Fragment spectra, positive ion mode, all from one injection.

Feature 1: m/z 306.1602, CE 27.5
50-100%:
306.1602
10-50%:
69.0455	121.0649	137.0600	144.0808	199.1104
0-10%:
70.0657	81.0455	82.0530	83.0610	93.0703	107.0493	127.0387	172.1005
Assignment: Peaks explained: 144.0808 C10H10N+, 121.0649 C8H9O+, 69.0455 C3H5N2+. C19H20N3O+; most likely C19H19N3O as [M+H]+. No structure assigned. (p = 0.78).

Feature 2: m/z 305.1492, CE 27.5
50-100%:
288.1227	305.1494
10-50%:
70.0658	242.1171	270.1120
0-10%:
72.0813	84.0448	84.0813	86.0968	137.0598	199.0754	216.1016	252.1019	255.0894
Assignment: Precursor loses NH3 to 288.1227, H2O + NH3 to 270.1120. Fragments: 84.0813 C5H10N+, 70.0658 C4H8N+. C16H21N2O4+; most likely C16H20N2O4 as [M+H]+. No structure assigned.

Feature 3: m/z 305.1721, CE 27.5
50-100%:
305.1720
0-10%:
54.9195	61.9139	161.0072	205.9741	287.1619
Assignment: Precursor loses H2O to 287.1619. Ion formula probably C16H26NaO4+.

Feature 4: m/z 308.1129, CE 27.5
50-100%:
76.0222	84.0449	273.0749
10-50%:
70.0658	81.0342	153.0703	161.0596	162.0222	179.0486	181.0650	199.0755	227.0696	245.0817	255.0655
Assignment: Ion formula C15H18NO6+; adduct and structure open. (p = 1.00).

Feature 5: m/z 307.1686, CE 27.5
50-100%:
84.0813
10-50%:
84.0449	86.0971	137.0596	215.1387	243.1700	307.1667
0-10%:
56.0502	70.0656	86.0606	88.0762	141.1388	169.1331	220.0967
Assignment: Low-mass fragments fit 141.1388 C8H17N2+, 88.0762 C4H10NO+, 86.0971 C5H12N+, 86.0606 C4H8NO+, 84.0813 C5H10N+, 84.0449 C4H6NO+, 70.0656 C4H8N+. Possible markers: 84.0813 (lysine or pipecolate immonium), 84.0449 (glutamate or glutamine fragment). No formula scored well. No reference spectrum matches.

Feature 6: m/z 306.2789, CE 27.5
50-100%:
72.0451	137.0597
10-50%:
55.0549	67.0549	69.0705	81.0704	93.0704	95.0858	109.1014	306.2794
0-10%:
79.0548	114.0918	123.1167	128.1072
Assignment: Fragments: 81.0704 C6H9+, 72.0451 C3H6NO+, 67.0549 C5H7+. Likely the lipid FA 18:3 amide of dimethylamine (C20H35NO, [M+H]+). (p = 0.79).

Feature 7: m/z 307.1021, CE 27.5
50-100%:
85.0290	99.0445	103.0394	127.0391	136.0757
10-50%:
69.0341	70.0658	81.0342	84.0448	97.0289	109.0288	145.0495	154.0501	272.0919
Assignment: Precursor loses C6H10O5 to 145.0495, C6H12O6 to 127.0391. Low-mass fragments fit 136.0757 C8H10NO+, 127.0391 C6H7O3+, 103.0394 C4H7O3+, 99.0445 C5H7O2+, 97.0289 C5H5O2+, 85.0290 C4H5O2+, 81.0342 C5H5O+, 69.0341 C4H5O+. Possible markers: 136.0757 (tyrosine immonium). No formula scored well. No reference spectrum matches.

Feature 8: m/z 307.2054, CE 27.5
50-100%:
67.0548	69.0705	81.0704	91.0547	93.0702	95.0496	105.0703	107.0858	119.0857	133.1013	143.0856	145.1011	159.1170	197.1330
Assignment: Ion formula probably C22H27O+. (p = 0.78).

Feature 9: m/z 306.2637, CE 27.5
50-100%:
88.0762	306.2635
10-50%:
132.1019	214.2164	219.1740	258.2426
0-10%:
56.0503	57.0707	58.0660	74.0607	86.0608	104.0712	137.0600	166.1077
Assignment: Ion formula probably C16H36NO4+. (p = 0.89).
Possible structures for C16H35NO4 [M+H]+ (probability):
  3-[decyl(2,3-dihydroxypropyl)amino]propane-1,2-diol, CCCCCCCCCCN(CC(O)CO)CC(O)CO (9%)
  CCCCCCCCCC[N+]([O-])(CCO)CCOCCO (in silico) (6%)
  not listed (85%)

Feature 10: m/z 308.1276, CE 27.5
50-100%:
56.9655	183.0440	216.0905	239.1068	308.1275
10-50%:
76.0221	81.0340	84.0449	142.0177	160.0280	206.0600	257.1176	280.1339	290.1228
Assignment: Precursor loses CO to 280.1339. Low-mass fragments fit 84.0449 C4H6NO+, 81.0340 C5H5O+. Possible markers: 84.0449 (glutamate or glutamine fragment). No formula scored well. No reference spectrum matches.

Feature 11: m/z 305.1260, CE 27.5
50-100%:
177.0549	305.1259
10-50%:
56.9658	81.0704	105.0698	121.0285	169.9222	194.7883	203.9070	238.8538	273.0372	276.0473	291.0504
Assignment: Low-mass fragments fit 105.0698 C8H9+, 81.0704 C6H9+. No formula scored well. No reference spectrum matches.

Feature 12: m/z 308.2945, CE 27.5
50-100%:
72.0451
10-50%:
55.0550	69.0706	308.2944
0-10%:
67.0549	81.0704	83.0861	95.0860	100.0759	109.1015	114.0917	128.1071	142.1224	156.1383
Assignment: Assigned ions: 81.0704 C6H9+, 72.0451 C3H6NO+, 69.0706 C5H9+, 55.0550 C4H7+. A weak lead: FA 18:2 amide of dimethylamine, C20H37NO, [M+H]+. (p = 0.64).

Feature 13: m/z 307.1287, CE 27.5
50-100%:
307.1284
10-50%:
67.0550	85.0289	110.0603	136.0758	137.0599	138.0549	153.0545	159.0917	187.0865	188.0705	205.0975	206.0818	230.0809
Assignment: Ion formula probably C15H19N2O5+. (p = 0.61).

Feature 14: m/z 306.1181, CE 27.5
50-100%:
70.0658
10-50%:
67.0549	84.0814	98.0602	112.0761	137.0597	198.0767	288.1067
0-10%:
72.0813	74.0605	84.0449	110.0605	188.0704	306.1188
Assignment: Ion formula probably C12H20NO8+. (p = 0.81).

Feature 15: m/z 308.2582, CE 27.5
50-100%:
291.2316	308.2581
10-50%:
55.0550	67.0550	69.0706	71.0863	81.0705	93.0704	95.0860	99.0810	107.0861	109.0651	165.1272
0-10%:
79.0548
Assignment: Precursor loses NH3 to 291.2316. Ion formula C19H34NO2+; adduct and structure open. (p = 0.97).

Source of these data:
Species named by the depositors: Marchantia polymorpha
MS platform: Q Exactive
Data set: Reference metabolome of Marchantia polymorpha, several tissues, redundant spectra removed
